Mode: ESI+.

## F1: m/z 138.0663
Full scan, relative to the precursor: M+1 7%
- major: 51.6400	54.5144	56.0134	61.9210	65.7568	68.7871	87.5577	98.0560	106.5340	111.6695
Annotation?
Composition C6H8N3O+; not identified further. Some main peaks are unassigned, so the spectrum may be mixed. Eluted at 22.1 min. Energy setting: 35.

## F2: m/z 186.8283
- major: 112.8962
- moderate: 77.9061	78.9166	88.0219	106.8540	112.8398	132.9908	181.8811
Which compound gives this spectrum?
Reads as inorganic or metal-containing ion. This scan alone may not settle the call. (p = 0.78). Eluted at 22.1 min. Energy setting: 35.

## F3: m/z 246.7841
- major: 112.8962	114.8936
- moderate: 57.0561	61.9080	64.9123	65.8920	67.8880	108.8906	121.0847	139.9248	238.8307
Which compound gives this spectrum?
Reads as inorganic or metal-containing ion. (p = 0.65). Eluted at 22.1 min. Energy setting: 35.

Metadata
Species: Vibrio cholerae
MS platform: Thermo Fusion Orbitrap
Material: bacterial cells
Method: hilic pos
Strain: N16961 background
Sample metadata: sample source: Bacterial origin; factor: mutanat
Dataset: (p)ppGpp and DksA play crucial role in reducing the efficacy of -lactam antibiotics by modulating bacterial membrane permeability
